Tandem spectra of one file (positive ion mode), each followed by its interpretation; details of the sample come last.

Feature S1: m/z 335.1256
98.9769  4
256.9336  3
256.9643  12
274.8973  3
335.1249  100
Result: Composition C19H20NaO4+; not identified further. Another ion of the same compound would help confirm this. RT 7 s.

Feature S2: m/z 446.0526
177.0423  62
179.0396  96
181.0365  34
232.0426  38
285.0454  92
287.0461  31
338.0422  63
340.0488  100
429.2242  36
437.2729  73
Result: Ranked ion formulas (unconfirmed): C12H20N3O11S2+, score 0.12. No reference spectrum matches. RT 21 s.

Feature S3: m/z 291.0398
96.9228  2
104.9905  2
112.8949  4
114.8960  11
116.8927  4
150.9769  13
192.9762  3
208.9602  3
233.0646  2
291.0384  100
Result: Likely inorganic or metal-containing ion. RT 23 s.

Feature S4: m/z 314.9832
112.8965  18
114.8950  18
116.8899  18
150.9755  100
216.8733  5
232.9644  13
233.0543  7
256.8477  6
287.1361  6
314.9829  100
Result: Likely inorganic or metal-containing ion. RT 23 s.

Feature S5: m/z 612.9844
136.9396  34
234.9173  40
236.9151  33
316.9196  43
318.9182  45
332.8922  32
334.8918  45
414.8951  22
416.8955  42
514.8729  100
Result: Likely inorganic or metal-containing ion. RT 25 s.

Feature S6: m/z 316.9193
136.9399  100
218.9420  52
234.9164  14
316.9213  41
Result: Probably not a sample metabolite as such: salt cluster ion, C4H9O8PNaK2+. RT 29 s.

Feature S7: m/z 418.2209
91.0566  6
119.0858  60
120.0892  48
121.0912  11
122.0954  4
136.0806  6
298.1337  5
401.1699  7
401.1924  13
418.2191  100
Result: By mass alone: 119.0858 C9H11+. Formula: undetermined. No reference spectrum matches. RT 36 s.

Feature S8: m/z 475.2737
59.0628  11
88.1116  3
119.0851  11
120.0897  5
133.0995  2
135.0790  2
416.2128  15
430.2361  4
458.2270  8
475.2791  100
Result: By mass alone: 119.0851 C9H11+, 88.1116 C5H14N+. Formula: undetermined. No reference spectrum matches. RT 47 s.

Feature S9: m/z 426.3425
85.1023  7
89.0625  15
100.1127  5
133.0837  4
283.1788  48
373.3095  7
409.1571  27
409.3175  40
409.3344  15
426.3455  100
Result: Precursor loses NH3 to 409.3175. By mass alone: 100.1127 C6H14N+. Formula: undetermined. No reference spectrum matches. RT 51 s.

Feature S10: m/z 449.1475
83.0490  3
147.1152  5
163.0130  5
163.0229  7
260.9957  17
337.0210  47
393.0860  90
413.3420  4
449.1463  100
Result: Precursor loses C4H8 to 393.0860. Ranked ion formulas (unconfirmed): C21H26N2O7P+, score 0.15. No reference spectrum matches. RT 54 s.

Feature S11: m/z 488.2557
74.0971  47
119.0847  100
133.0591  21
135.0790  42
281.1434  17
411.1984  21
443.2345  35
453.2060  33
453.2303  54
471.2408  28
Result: Precursor loses CH3NO to 443.2345. By mass alone: 119.0847 C9H11+, 74.0971 C4H12N+. Formula: undetermined. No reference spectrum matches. RT 55 s.

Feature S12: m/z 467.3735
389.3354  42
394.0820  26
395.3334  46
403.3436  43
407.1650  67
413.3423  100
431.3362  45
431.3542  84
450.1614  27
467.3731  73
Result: Precursor loses 2 H2O to 431.3542, 3 H2O to 413.3423. Formula: undetermined. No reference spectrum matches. RT 60 s.

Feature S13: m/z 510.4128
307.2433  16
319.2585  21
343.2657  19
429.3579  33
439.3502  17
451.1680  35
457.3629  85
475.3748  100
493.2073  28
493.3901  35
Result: Precursor loses H2O + NH3 to 475.3748. Assigned ions: 493.3901 C30H53O5+, 429.3579 C25H49O5+. Best ion formula, uncertain: C30H56NO5+. RT 60 s.

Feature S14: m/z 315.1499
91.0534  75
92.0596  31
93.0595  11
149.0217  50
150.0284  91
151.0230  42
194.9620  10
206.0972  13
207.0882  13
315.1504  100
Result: By mass alone: 91.0534 C7H7+. Formula: undetermined. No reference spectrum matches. RT 61 s.

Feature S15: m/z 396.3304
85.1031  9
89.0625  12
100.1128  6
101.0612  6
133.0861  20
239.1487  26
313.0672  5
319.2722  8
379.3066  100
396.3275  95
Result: By mass alone: 133.0861 C6H13O3+, 100.1128 C6H14N+. Formula: undetermined. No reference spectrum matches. RT 69 s.

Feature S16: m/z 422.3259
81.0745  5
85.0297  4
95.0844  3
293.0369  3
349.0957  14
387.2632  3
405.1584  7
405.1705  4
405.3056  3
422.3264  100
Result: Best ion formula, uncertain: C25H44NO4+. RT 69 s.

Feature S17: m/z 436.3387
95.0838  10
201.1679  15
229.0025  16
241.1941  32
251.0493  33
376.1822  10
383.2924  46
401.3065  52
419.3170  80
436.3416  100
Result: Ranked ion formulas (unconfirmed): C26H46NO4+, score 0.22. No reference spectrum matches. RT 70 s.

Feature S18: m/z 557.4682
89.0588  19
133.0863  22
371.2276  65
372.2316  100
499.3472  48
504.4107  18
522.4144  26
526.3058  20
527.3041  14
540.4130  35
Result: By mass alone: 133.0863 C6H13O3+, 89.0588 C4H9O2+. Formula: undetermined. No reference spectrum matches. RT 98 s.

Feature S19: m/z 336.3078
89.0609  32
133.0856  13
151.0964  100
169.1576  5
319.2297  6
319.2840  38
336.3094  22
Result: Main product ions: 319.2840 C18H39O4+, 151.0964 C6H15O4+. [M+NH4]+ of C18H38O4; probably Triethylene Glycol Monododecyl Ether, CCCCCCCCCCCCOCCOCCOCCO or a near isomer. RT 109 s.
Structure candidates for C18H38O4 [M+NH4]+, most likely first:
- Triethylene Glycol Monododecyl Ether, CCCCCCCCCCCCOCCOCCOCCO, p=0.70
- 2-[2-[2-(10-methylundecoxy)ethoxy]ethoxy]ethanol, CC(C)CCCCCCCCCOCCOCCOCCO, p=0.06
- 2-[2-[2-(3-methylundecoxy)ethoxy]ethoxy]ethanol, CCCCCCCCC(C)CCOCCOCCOCCO, p=0.05
- 2-[2-[2-(9-methylundecoxy)ethoxy]ethoxy]ethanol, CCC(C)CCCCCCCCOCCOCCOCCO, p=0.04
- 2-[2-[2-(5-methylundecoxy)ethoxy]ethoxy]ethanol, CCCCCCC(C)CCCCOCCOCCOCCO, p=0.03
- other, p=0.12

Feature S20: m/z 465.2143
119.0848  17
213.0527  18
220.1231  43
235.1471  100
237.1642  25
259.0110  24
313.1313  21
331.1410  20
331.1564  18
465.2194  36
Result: By mass alone: 119.0848 C9H11+. Formula: undetermined. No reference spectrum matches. RT 112 s.

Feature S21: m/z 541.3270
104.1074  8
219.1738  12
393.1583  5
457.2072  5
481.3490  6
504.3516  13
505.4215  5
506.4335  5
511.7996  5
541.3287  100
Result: By mass alone: 104.1074 C5H14NO+. Formula: undetermined. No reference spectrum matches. RT 115 s.

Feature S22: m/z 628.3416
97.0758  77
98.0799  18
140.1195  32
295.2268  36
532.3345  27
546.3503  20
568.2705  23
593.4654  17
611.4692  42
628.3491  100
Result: By mass alone: 97.0758 C5H9N2+. Formula: undetermined. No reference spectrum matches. RT 121 s.

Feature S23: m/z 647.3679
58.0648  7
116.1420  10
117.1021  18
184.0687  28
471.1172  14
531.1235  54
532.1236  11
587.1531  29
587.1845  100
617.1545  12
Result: By mass alone: 117.1021 C5H13N2O+, 58.0648 C3H8N+. Formula: undetermined. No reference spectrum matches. RT 126 s.

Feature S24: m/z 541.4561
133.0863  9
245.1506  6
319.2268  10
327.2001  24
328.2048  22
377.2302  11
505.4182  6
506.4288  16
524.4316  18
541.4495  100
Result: Precursor loses NH3 to 524.4316. By mass alone: 133.0863 C6H13O3+. Formula: undetermined. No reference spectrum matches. RT 136 s.

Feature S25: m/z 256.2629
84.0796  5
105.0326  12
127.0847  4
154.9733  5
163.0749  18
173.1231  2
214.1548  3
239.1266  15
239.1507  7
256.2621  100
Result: Best ion formula, uncertain: C16H34NO+. The call may need more than this one scan. RT 145 s.

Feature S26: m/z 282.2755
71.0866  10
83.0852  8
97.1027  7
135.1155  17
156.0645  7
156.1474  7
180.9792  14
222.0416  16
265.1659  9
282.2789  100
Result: Formula: undetermined. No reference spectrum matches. RT 160 s.

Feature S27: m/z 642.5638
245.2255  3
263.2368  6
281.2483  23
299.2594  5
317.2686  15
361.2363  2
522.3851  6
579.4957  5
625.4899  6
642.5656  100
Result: Main product ions: 579.4957 C36H67O5+, 317.2686 C18H37O4+, 299.2594 C18H35O3+, 281.2483 C18H33O2+, 263.2368 C18H31O+, 245.2255 C18H29+. Best ion formula, uncertain: C38H76NO6+. RT 170 s.
Structure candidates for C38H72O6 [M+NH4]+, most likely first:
- 4,7-di(decanoyloxy)octyl decanoate, CCCCCCCCCC(=O)OCCCC(CCC(C)OC(=O)CCCCCCCCC)OC(=O)CCCCCCCCC, p=0.07
- octyl 9,10-di(hexanoyloxy)octadecanoate, CCCCCCCCOC(=O)CCCCCCCC(OC(=O)CCCCC)C(CCCCCCCC)OC(=O)CCCCC, p=0.04
- other, p=0.89

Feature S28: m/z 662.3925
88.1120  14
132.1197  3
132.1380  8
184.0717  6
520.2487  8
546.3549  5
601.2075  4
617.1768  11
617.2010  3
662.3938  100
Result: By mass alone: 132.1380 C7H18NO+, 88.1120 C5H14N+. Formula: undetermined. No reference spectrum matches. RT 175 s.

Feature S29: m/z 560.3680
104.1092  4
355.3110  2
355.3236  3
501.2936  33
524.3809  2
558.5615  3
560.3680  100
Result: Precursor loses C3H9N to 501.2936. C27H56NNaO7P+; most likely C27H56NO7P as [M+Na]+. No structure assigned. Class: Glycerophospholipids. RT 179 s.

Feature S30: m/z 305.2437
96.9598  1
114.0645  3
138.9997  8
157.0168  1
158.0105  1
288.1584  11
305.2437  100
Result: Best ion formula, uncertain: C18H34NaO2+. Another ion of the same compound would help confirm this. RT 183 s.

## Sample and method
Study design: Mice fed a 5% ethanol diet for 10 days were injected with adenovirus expressing shRNA against Bmal1 or a control shRNA (Lacz) to test how Bmal1 knockdown affects liver metabolism. Liver tissue from each group was pooled. Pooled plasma, lipid standards and pooled experiment samples served as QC and standards.
Run type: pooled QC
Method: positive mode
Dataset: Metabolomics Workbench ST000674 - GNPS - Bmal1-ethanol based diet and liver injury
Repository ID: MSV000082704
